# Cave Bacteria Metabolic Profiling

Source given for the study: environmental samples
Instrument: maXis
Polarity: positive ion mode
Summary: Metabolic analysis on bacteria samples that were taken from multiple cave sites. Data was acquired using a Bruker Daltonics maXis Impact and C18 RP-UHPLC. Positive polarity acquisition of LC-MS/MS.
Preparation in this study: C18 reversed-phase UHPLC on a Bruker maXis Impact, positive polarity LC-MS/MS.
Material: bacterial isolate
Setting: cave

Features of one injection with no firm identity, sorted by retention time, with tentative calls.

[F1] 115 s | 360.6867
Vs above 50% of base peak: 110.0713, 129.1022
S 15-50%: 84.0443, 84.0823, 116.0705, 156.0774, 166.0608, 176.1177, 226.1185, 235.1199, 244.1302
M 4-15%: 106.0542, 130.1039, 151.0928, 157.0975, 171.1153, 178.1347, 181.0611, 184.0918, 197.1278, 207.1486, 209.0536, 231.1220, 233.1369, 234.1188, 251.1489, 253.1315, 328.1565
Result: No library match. Formula: undetermined. Fragments with one fitting formula: 116.0705 C5H10NO2+, 84.0823 C5H10N+.

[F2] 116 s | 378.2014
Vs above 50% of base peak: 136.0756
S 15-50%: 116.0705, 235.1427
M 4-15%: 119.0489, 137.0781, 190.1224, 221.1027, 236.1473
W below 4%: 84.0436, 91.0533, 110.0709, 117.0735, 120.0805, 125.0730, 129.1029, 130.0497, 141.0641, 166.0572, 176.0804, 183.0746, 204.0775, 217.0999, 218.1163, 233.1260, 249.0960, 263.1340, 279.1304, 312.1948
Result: [M+H]+ of C19H27N3O5; probably Tyr-Val-Pro, CC(C)C(NC(=O)C(N)Cc1ccc(O)cc1)C(=O)N1CCCC1C(=O)O or a near isomer. Class: Carboxylic acids and derivatives.
Structure candidates for C19H27N3O5 [M+H]+, most likely first: Tyr-Val-Pro, CC(C)C(NC(=O)C(N)Cc1ccc(O)cc1)C(=O)N1CCCC1C(=O)O: 0.77; something else: 0.23
Annotated peaks: 116.0705 C5H10NO2+; 119.0489 C8H7O+; 136.0756 C8H10NO+; 190.1224 C12H16NO+; 235.1427 C13H19N2O2+

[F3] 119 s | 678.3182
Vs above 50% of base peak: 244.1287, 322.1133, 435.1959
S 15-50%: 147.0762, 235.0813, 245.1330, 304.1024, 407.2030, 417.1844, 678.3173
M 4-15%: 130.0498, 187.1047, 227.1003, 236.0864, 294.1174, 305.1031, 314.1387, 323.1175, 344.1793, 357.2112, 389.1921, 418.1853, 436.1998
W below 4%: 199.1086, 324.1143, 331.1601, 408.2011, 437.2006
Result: Best ion formula, uncertain: C29H44N9O10+.
Annotated peaks: 130.0498 C5H8NO3+; 147.0762 C5H11N2O3+; 678.3173 C29H44N9O10+ precursor

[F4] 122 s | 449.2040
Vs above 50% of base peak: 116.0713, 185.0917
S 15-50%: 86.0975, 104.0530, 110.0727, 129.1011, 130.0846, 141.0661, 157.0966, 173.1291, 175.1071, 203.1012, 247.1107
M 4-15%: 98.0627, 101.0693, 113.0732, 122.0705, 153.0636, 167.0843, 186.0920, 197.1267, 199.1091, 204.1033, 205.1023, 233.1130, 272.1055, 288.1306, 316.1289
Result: [M+H]+ of C18H32N4O7S; a weak lead is CSCCC(NC(=O)C(NC(=O)C(N)C(C)O)C(C)O)C(=O)N1CCCC1C(=O)O or something close to it. Class: Carboxylic acids and derivatives.
Structure candidates for C18H32N4O7S [M+H]+, most likely first: CSCCC(NC(=O)C(NC(=O)C(N)C(C)O)C(C)O)C(=O)N1CCCC1C(=O)O: 0.56; something else: 0.44
Annotated peaks: 86.0975 C5H12N+; 101.0693 C4H9N2O+; 104.0530 C4H10NS+; 116.0713 C5H10NO2+; 122.0705 C6H8N3+; 129.1011 C6H13N2O+; 141.0661 C6H9N2O2+; 157.0966 C7H13N2O2+; 173.1291 C8H17N2O2+; 175.1071 C7H15N2O3+; 185.0917 C8H13N2O3+; 199.1091 C9H15N2O3+; 203.1012 C8H15N2O4+; 247.1107 C10H19N2O3S+; 272.1055 C11H18N3O3S+; 316.1289 C16H18N3O4+

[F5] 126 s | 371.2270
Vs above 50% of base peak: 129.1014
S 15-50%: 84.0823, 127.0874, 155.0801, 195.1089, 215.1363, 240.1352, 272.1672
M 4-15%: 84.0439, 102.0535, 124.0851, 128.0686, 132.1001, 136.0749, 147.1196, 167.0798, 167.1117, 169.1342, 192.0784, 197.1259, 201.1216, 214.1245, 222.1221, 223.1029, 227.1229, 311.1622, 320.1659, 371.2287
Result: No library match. Formula: undetermined. Fragments with one fitting formula: 102.0535 C4H8NO2+, 84.0823 C5H10N+.

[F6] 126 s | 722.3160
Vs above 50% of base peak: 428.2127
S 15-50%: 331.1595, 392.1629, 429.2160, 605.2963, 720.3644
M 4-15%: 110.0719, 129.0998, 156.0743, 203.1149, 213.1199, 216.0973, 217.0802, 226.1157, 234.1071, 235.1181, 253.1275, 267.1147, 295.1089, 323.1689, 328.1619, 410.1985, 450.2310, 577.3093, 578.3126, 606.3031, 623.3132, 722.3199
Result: Likely formula C32H47N7O10S ([M+H]+, ion C32H48N7O10S+). This scan alone may not settle the call.
Structure candidates for C32H47N7O10S [M+H]+, most likely first: CS(=O)CCC(N)C(=O)NC(Cc1ccccc1)C(=O)N1CCCC1C(=O)N1CCCC1C(=O)NC(CCC(N)=O)C(=O)NC(CO)C(=O)O (in silico): 0.14; something else: 0.86
Annotated peaks: 110.0719 C5H8N3+; 203.1149 C7H15N4O3+; 213.1199 C5H17N4O5+; 226.1157 C5H16N5O5+; 722.3199 C32H48N7O10S+ precursor

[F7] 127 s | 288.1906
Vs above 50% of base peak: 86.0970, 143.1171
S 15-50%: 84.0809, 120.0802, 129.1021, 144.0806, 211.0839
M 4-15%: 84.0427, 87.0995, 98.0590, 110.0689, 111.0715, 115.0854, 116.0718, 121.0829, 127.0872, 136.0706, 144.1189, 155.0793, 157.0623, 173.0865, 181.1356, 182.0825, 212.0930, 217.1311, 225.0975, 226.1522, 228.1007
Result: Likely formula C13H25N3O4 ([M+H]+, ion C13H26N3O4+). This scan alone may not settle the call.
Structure candidates for C13H25N3O4 [M+H]+, most likely first: Leu-Gly-Val, CC(C)CC(N)C(=O)NCC(=O)NC(C(=O)O)C(C)C: 0.20; Ile-Gly-Val, CCC(C)C(N)C(=O)NCC(=O)NC(C(=O)O)C(C)C: 0.12; something else: 0.68
Annotated peaks: 84.0427 C4H6NO+; 84.0809 C5H10N+; 86.0970 C5H12N+; 98.0590 C5H8NO+; 115.0854 C5H11N2O+; 116.0718 C5H10NO2+; 120.0802 C8H10N+; 127.0872 C6H11N2O+; 129.1021 C6H13N2O+; 136.0706 C3H10N3O3+; 143.1171 C7H15N2O+; 144.0806 C10H10N+; 157.0623 C6H9N2O3+; 181.1356 C10H17N2O+

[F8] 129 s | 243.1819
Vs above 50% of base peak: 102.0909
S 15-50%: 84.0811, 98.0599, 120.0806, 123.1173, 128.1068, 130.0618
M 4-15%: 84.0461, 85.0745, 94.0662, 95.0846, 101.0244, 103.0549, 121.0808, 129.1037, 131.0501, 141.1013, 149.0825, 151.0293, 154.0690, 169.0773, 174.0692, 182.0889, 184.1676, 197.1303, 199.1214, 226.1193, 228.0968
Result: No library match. Tentative formulas, best first: C11H23N4O2+, score 0.23. Fragments with one fitting formula: 94.0662 C6H8N+, 85.0745 C4H9N2+, 84.0811 C5H10N+, 84.0461 C4H6NO+.

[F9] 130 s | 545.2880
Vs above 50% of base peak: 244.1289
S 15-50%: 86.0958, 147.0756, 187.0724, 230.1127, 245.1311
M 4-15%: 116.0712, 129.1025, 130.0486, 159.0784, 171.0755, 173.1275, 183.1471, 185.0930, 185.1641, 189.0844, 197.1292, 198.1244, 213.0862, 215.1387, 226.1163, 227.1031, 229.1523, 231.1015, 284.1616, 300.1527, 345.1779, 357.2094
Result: Likely formula C23H40N6O9 ([M+H]+, ion C23H41N6O9+). Class: Carboxylic acids and derivatives. This scan alone may not settle the call.
Structure candidates for C23H40N6O9 [M+H]+, most likely first: CC(C)C(NC(=O)C1CCCN1C(=O)C(NC(=O)C(CCC(N)=O)NC(=O)C(N)C(C)O)C(C)O)C(=O)O (in silico): 0.18; something else: 0.82
Annotated peaks: 86.0958 C5H12N+; 116.0712 C5H10NO2+; 129.1025 C6H13N2O+; 147.0756 C5H11N2O3+; 171.0755 C7H11N2O3+; 173.1275 C8H17N2O2+; 185.0930 C8H13N2O3+; 185.1641 C10H21N2O+; 197.1292 C10H17N2O2+; 198.1244 C9H16N3O2+; 215.1387 C10H19N2O3+; 229.1523 C11H21N2O3+; 230.1127 C9H16N3O4+; 244.1289 C10H18N3O4+; 345.1779 C14H25N4O6+

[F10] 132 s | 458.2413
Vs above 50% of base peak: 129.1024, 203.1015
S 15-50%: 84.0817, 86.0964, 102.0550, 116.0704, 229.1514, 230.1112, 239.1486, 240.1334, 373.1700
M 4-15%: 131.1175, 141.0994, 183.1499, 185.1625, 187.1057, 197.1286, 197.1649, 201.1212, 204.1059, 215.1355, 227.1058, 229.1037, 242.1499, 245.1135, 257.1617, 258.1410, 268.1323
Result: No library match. Formula: undetermined. Fragments with one fitting formula: 116.0704 C5H10NO2+, 102.0550 C4H8NO2+, 86.0964 C5H12N+, 84.0817 C5H10N+.

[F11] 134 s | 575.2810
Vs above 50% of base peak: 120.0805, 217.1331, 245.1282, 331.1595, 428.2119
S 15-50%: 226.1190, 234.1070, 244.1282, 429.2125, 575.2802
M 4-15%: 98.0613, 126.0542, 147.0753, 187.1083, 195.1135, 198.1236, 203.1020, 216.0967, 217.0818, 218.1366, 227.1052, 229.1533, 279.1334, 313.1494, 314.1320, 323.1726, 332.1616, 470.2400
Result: [M+H]+ of C27H38N6O8; probably NC(=O)CCC(NC(=O)C1CCCN1C(=O)C1CCCN1C(=O)C(N)Cc1ccccc1)C(=O)NC(CO)C(=O)O or a near isomer. Class: Polypeptides.
Structure candidates for C27H38N6O8 [M+H]+, most likely first: NC(=O)CCC(NC(=O)C1CCCN1C(=O)C1CCCN1C(=O)C(N)Cc1ccccc1)C(=O)NC(CO)C(=O)O: 0.75; something else: 0.25
Annotated peaks: 98.0613 C5H8NO+; 120.0805 C8H10N+; 126.0542 C6H8NO2+; 187.1083 C8H15N2O3+; 195.1135 C10H15N2O2+; 198.1236 C9H16N3O2+; 217.1331 C13H17N2O+; 226.1190 C10H16N3O3+; 229.1533 C11H21N2O3+; 234.1070 C8H16N3O5+; 245.1282 C14H17N2O2+; 470.2400 C24H32N5O5+; 575.2802 C27H39N6O8+ precursor

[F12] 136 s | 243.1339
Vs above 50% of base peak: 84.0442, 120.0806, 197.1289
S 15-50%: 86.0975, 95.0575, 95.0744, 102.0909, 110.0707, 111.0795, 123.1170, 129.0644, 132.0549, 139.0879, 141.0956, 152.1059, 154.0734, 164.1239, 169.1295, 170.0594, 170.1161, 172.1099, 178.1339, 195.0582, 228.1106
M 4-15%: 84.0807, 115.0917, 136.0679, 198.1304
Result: Best ion formula, uncertain: C11H19N2O4+. Class: Carboxylic acids and derivatives.
Structure candidates for C11H18N2O4 [M+H]+, most likely first: Pyroglutamylleucine, CC(C)CC(NC(=O)C1CCC(=O)N1)C(=O)O: 0.12; CC(C)CC1NC(=O)C2CC(O)C(O)N2C1=O (in silico): 0.05; something else: 0.83
Annotated peaks: 84.0442 C4H6NO+; 84.0807 C5H10N+; 86.0975 C5H12N+; 102.0909 C5H12NO+; 111.0795 C7H11O+; 120.0806 C8H10N+; 123.1170 C9H15+; 129.0644 C5H9N2O2+; 139.0879 C7H11N2O+; 152.1059 C9H14NO+ (C2H5NO3 lost); 170.1161 C9H16NO2+ (C2H3NO2 lost); 197.1289 C10H17N2O2+ (CH2O2 lost)

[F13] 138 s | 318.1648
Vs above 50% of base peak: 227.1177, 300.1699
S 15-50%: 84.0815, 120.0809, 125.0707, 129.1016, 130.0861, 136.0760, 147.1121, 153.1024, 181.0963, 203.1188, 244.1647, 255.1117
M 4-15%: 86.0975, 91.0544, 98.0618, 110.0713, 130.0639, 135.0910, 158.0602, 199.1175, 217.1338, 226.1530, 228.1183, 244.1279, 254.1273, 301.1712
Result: Likely formula C13H23N3O6 ([M+H]+, ion C13H24N3O6+). This scan alone may not settle the call.
Annotated peaks: 84.0815 C5H10N+; 86.0975 C5H12N+; 91.0544 C7H7+; 98.0618 C5H8NO+; 110.0713 C5H8N3+; 120.0809 C8H10N+; 125.0707 C6H9N2O+; 129.1016 C6H13N2O+; 130.0639 C9H8N+; 130.0861 C6H12NO2+; 135.0910 C8H11N2+; 136.0760 C8H10NO+; 147.1121 C6H15N2O2+; 153.1024 C8H13N2O+; 158.0602 C10H8NO+; 181.0963 C9H13N2O2+; 203.1188 C12H15N2O+; 226.1530 C11H20N3O2+ (C2H4O4 lost); 244.1279 C10H18N3O4+ (C3H6O2 lost); 244.1647 C11H22N3O3+ (C2H2O3 lost)

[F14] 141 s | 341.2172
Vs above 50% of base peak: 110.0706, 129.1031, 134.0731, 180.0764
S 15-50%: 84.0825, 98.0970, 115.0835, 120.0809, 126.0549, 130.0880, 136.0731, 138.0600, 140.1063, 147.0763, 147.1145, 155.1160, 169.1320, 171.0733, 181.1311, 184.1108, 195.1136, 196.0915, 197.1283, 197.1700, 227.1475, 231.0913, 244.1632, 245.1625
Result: Likely formula C16H28N4O4 ([M+H]+, ion C16H29N4O4+). This scan alone may not settle the call.
Annotated peaks: 84.0825 C5H10N+; 98.0970 C6H12N+; 110.0706 C5H8N3+; 120.0809 C8H10N+; 126.0549 C6H8NO2+; 129.1031 C6H13N2O+; 130.0880 C6H12NO2+; 140.1063 C8H14NO+; 147.0763 C5H11N2O3+; 147.1145 C6H15N2O2+; 169.1320 C9H17N2O+; 180.0764 C8H10N3O2+; 181.1311 C5H17N4O3+; 184.1108 C13H14N+; 195.1136 C10H15N2O2+; 197.1283 C10H17N2O2+; 244.1632 C11H22N3O3+ (C5H7NO lost)

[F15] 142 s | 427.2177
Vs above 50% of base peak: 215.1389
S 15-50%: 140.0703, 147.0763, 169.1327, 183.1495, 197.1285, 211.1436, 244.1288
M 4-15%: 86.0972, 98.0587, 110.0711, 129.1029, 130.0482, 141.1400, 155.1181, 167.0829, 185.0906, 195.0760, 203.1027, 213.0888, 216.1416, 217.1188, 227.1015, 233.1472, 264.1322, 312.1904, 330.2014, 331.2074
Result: Best ion formula, uncertain: C19H31N4O7+.
Annotated peaks: 86.0972 C5H12N+; 110.0711 C5H8N3+; 129.1029 C6H13N2O+; 140.0703 C7H10NO2+; 141.1400 C8H17N2+; 147.0763 C5H11N2O3+; 155.1181 C8H15N2O+; 167.0829 C8H11N2O2+; 169.1327 C9H17N2O+; 183.1495 C10H19N2O+; 185.0906 C8H13N2O3+; 195.0760 C9H11N2O3+; 197.1285 C10H17N2O2+; 203.1027 C8H15N2O4+; 211.1436 C11H19N2O2+; 215.1389 C10H19N2O3+; 217.1188 C9H17N2O4+; 233.1472 C10H21N2O4+; 244.1288 C10H18N3O4+; 312.1904 C15H26N3O4+; 330.2014 C15H28N3O5+ (C4H3NO2 lost)

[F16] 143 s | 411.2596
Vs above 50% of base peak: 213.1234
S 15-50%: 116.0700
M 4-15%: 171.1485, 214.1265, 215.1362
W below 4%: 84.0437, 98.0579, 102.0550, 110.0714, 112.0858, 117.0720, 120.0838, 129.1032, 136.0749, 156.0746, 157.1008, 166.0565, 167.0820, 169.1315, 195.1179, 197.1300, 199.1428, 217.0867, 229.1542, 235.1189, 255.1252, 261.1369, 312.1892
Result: [M+H]+ of C20H34N4O5; probably CC(C)C(N)C(=O)NC(C(=O)N1CCCC1C(=O)N1CCCC1C(=O)O)C(C)C or a near isomer. Class: Polypeptides.
Structure candidates for C20H34N4O5 [M+H]+, most likely first: CC(C)C(N)C(=O)NC(C(=O)N1CCCC1C(=O)N1CCCC1C(=O)O)C(C)C: 0.76; something else: 0.24
Annotated peaks: 116.0700 C5H10NO2+; 171.1485 C9H19N2O+; 213.1234 C10H17N2O3+

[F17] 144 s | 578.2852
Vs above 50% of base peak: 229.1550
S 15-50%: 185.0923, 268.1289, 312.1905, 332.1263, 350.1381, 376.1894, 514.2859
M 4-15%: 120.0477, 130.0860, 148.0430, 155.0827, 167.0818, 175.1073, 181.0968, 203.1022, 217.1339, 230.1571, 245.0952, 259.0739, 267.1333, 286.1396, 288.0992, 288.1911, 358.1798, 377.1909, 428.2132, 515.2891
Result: Likely formula C24H43N5O9S ([M+H]+, ion C24H44N5O9S+).
Annotated peaks: 120.0477 C4H10NOS+; 130.0860 C6H12NO2+; 148.0430 C5H10NO2S+; 155.0827 C7H11N2O2+; 167.0818 C8H11N2O2+; 175.1073 C7H15N2O3+; 181.0968 C9H13N2O2+; 185.0923 C8H13N2O3+; 203.1022 C8H15N2O4+; 217.1339 C13H17N2O+; 229.1550 C11H21N2O3+; 268.1289 C12H18N3O4+; 288.1911 C13H26N3O4+

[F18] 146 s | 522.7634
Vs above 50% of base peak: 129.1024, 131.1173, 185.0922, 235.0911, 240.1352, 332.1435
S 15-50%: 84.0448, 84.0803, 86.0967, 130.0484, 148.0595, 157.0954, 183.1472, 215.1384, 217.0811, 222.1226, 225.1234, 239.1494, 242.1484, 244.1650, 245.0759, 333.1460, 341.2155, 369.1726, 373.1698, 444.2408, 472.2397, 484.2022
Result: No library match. Formula: undetermined. Fragments with one fitting formula: 86.0967 C5H12N+, 84.0803 C5H10N+.

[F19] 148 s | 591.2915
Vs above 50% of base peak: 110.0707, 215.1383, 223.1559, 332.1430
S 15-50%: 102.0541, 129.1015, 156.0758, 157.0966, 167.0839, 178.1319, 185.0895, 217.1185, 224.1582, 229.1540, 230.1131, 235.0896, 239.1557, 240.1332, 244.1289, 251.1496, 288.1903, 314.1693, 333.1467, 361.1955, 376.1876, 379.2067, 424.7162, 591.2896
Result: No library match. Formula: undetermined. Fragments with one fitting formula: 102.0541 C4H8NO2+.
